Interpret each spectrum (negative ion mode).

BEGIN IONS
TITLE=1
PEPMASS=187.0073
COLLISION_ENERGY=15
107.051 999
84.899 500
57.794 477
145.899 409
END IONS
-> Neutral losses: SO3 to 107.051. C7H7O4S-; most likely C7H8O4S as [M-H]-. No structure assigned. Much of the strong signal is not assigned to this ion. The spectrum may be mixed. Retention time: 8.1 min.

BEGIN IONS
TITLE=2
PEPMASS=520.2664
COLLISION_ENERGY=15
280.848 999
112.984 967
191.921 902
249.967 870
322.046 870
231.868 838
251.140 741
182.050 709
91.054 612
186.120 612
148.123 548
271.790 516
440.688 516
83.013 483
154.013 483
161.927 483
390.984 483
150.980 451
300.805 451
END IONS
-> Tentative composition C22H44NNaO9P-. Another ion of the same compound would help confirm this. The spectrum may be mixed. Retention time: 8.7 min.

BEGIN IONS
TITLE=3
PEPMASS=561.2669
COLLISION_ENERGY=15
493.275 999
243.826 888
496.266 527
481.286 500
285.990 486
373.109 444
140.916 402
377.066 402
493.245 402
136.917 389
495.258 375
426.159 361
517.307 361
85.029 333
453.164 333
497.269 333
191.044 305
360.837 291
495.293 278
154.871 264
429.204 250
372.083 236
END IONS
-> Formula: undetermined. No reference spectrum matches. Retention time: 7.9 min.

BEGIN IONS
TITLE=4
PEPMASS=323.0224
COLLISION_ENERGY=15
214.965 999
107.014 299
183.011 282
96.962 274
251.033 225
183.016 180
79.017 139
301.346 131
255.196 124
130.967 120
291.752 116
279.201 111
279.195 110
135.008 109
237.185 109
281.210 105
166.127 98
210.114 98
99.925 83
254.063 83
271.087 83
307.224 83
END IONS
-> Tentative composition C14H11O7S-. Much of the strong signal is not assigned to this ion. Retention time: 7.1 min.

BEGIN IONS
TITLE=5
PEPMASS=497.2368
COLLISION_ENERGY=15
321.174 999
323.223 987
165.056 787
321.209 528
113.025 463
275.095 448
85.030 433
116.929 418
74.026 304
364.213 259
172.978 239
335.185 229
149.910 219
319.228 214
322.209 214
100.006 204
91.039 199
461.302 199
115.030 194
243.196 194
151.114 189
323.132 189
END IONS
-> Neutral losses: C6H10O5 to 335.185. Formula: undetermined. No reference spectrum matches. Retention time: 6.9 min.

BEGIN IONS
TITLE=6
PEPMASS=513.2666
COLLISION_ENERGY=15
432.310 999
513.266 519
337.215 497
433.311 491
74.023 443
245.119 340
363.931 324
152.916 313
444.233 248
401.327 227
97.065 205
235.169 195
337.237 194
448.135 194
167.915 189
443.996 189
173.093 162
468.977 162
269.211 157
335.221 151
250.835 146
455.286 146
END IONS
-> Neutral losses: C6H8O6 to 337.237. Formula: undetermined. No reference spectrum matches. Retention time: 7.7 min.

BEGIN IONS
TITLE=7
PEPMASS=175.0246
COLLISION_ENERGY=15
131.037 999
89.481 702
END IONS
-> Tentative composition C6H7O6-. Possibly formed in the source. Retention time: 8.0 min.

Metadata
Mass spectrometer: Waters SYNAPT G2-S
